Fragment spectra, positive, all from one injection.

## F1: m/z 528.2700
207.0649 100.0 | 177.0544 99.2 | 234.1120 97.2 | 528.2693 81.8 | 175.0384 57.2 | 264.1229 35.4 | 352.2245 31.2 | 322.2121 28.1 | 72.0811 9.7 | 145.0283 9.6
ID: Likely formula C28H37N3O7 ([M+H]+, ion C28H38N3O7+). Confidence 0.99. RT = 3.2 min.
Ranked candidates for C28H37N3O7 [M+H]+: COc1cc(C=CC(=O)NCCCCNCCCNC(=O)C=Cc2cc(OC)c(O)c(OC)c2)ccc1O: 4%; COc1cc(C=CC(=O)NCCCN(CCCCN)C(=O)C=Cc2cc(OC)c(O)c(OC)c2)ccc1O: 4%; COc1cc(C=CC(=O)NCCCNCCCCNC(=O)C=Cc2cc(OC)c(O)c(OC)c2)ccc1O: 3%; other: 89%
Peak formulas, by exact mass: 72.0811: C4H10N+; 145.0283: C9H5O2+; 175.0384: C10H7O3+; 177.0544: C10H9O3+; 207.0649: C11H11O4+; 234.1120: C13H16NO3+; 264.1229: C14H18NO4+; 322.2121: C17H28N3O3+; 352.2245: C20H32O5+•; 528.2693: C28H38N3O7+ (precursor)

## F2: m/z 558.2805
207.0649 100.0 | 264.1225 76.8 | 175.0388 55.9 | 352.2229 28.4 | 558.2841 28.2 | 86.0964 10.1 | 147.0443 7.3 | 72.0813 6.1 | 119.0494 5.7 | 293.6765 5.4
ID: [M+H]+ of C29H39N3O8; best candidate, uncertain: N(1),N(8)-bis(sinapoyl)-spermidine, COc1cc(C=CC(=O)NCCCCNCCCNC(=O)C=Cc2cc(OC)c(O)c(OC)c2)cc(OC)c1O. Confidence 0.53. RT = 3.2 min.
Ranked candidates for C29H39N3O8 [M+H]+: N(1),N(8)-bis(sinapoyl)-spermidine, COc1cc(C=CC(=O)NCCCCNCCCNC(=O)C=Cc2cc(OC)c(O)c(OC)c2)cc(OC)c1O: 53%; COc1cc(C=CC(=O)NCCCCN(CCCN)C(=O)C=Cc2cc(OC)c(O)c(OC)c2)cc(OC)c1O: 11%; COc1cc(C=CC(=O)NCCCN(CCCCN)C(=O)C=Cc2cc(OC)c(O)c(OC)c2)cc(OC)c1O: 9%; other: 27%
Peak formulas, by exact mass: 72.0813: C4H10N+; 86.0964: C5H12N+; 119.0494: C8H7O+; 147.0443: C9H7O2+; 175.0388: C10H7O3+; 207.0649: C11H11O4+; 264.1225: C14H18NO4+; 352.2229: C18H30N3O4+; 558.2841: C29H40N3O8+ (precursor)

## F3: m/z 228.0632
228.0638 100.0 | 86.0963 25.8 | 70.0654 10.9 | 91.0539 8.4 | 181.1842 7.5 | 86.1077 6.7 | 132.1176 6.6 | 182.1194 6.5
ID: Composition C11H11NNaO3+; not identified further. Another ion of the same compound would help confirm this. RT = 3.2 min

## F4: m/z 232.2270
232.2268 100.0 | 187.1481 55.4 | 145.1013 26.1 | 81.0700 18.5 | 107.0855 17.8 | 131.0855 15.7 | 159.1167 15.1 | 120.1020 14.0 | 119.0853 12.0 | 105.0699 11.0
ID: Best ion formula, uncertain: C13H30NO2+. This scan alone may not settle the call. RT = 3.4 min

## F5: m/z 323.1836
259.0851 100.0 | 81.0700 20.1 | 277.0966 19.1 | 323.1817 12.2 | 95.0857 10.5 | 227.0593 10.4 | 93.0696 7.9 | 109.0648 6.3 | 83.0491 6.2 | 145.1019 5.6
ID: Best ion formula, uncertain: C18H27O5+. This scan alone may not settle the call. Much of the strong signal is not assigned to this ion. RT = 4.1 min

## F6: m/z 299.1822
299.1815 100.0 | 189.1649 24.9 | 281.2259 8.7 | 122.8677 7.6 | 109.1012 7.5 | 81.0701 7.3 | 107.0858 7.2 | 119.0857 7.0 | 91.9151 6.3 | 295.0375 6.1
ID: Fragments with one fitting formula: 119.0857 C9H11+, 109.1012 C8H13+, 107.0858 C8H11+, 81.0701 C6H9+. RT = 5.1 min

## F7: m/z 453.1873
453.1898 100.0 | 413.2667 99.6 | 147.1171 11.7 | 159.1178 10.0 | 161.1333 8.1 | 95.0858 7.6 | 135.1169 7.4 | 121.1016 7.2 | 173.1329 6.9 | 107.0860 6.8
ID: Fragments with one fitting formula: 173.1329 C13H17+, 147.1171 C11H15+, 135.1169 C10H15+, 121.1016 C9H13+, 107.0860 C8H11+, 95.0858 C7H11+. RT = 5.2 min

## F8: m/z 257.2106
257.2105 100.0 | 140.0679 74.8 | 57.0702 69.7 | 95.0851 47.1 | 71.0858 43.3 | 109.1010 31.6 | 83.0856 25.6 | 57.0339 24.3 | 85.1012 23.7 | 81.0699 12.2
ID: Likely the lipid MG 12:0 (C15H30O4, [M+H-H2O]+). Confidence 0.70. RT = 5.3 min.
Peak formulas, by exact mass: 57.0339: C3H5O+; 57.0702: C4H9+; 71.0858: C5H11+; 81.0699: C6H9+; 83.0856: C6H11+; 85.1012: C6H13+; 95.0851: C7H11+; 109.1010: C8H13+; 257.2105: C15H29O3+ (precursor)

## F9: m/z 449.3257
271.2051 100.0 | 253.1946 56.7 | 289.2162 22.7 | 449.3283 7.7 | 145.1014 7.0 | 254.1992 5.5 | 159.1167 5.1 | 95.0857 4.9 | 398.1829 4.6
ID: Best ion formula, uncertain: C27H45O5+. Another ion of the same compound would help confirm this. Confidence 0.73. RT = 5.4 min.
Peak formulas, by exact mass: 95.0857: C7H11+; 145.1014: C11H13+; 159.1167: C12H15+; 271.2051: C19H27O+; 289.2162: C19H29O2+; 449.3283: C27H45O5+ (precursor)

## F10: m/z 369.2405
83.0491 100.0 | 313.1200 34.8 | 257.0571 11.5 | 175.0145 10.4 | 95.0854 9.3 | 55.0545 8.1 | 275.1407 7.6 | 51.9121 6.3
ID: Best ion formula, uncertain: C24H33O3+. This scan alone may not settle the call. Confidence 0.74. RT = 6.0 min.
Ranked candidates for C24H32O3 [M+H]+: CCC12CCC3C(C4CC4C4=CC(=O)CCC43C)C1CCC21CCC(=O)O1: 7%; CC12CCC=CC1=CC(CO)C1C2CCC2(C)C1C1CC1C21CCC(=O)O1: 5%; CC12CCC(O)C=C1C1CC1C1C2CCC2(C)C1C1CC1C21CCC(=O)O1: 4%; other: 84%
Peak formulas, by exact mass: 55.0545: C4H7+; 83.0491: C5H7O+; 95.0854: C7H11+

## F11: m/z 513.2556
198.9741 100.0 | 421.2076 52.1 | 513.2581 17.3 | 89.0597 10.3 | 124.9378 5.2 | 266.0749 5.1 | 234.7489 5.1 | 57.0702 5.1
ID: Ranked ion formulas (unconfirmed): C24H41N4O4S2+ (score 0.12, explains 85%). Fragments with one fitting formula: 89.0597 C4H9O2+, 57.0702 C4H9+. RT = 6.7 min

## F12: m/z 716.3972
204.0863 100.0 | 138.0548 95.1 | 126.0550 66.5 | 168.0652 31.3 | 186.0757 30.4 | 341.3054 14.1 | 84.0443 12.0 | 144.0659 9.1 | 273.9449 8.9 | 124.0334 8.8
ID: Ranked ion formulas (unconfirmed): C37H59NNaO11+ (score 0.52, explains 91%). The first would be C37H59NO11 as [M+Na]+. If C37H59NNaO11+: main product ions: 341.3054 C21H41O3+, 204.0863 C8H14NO5+, 186.0757 C8H12NO4+, 168.0652 C8H10NO3+, 144.0659 C6H10NO3+, 138.0548 C7H8NO2+, 126.0550 C6H8NO2+, 84.0443 C4H6NO+. RT = 6.8 min

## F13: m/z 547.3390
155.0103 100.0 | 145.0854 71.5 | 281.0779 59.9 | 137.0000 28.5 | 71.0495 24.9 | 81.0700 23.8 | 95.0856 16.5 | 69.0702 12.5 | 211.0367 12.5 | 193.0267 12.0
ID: Likely formula C28H51O8P ([M+H]+, ion C28H52O8P+). Likely class: Glycerophospholipids. Confidence 0.84. RT = 8.0 min.
Peak formulas, by exact mass: 69.0702: C5H9+; 71.0495: C4H7O+; 81.0700: C6H9+; 95.0856: C7H11+; 137.0000: C3H6O4P+; 145.0854: C7H13O3+; 155.0103: C3H8O5P+; 193.0267: C6H10O5P+; 211.0367: C6H12O6P+; 281.0779: C10H18O7P+

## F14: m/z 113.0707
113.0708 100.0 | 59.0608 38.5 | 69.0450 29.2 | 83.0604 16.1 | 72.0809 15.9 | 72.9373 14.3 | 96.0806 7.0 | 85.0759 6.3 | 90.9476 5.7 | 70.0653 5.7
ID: Likely formula C5H8N2O ([M+H]+, ion C5H9N2O+). Confidence 0.90. RT = 11.8 min.
Ranked candidates for C5H8N2O [M+H]+: OCCn1ccnc1: 18%; other: 82%
Peak formulas, by exact mass: 59.0608: C2H7N2+ (C3H2O lost); 69.0450: C3H5N2+ (C2H4O lost); 70.0653: C4H8N+ (HNCO lost); 83.0604: C4H7N2+ (CH2O lost); 85.0759: C4H9N2+ (CO lost); 113.0708: C5H9N2O+ (precursor)

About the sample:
Organism or sample type: Mus musculus
Acquired on: Q Exactive
Time: post stress
Extract: methanol-water (1:1)
Strain: C57BL/6N
Latitude and longitude as deposited: 42.06 N, 87.67 W
Material: stool
Sleep: ad libitum
Method: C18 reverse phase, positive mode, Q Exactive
Treatment: BBS (control)
Project: ONR Primary - Stool
Keywords: sleep, GNPS, ONR, Stool, Metabolomics
Accession: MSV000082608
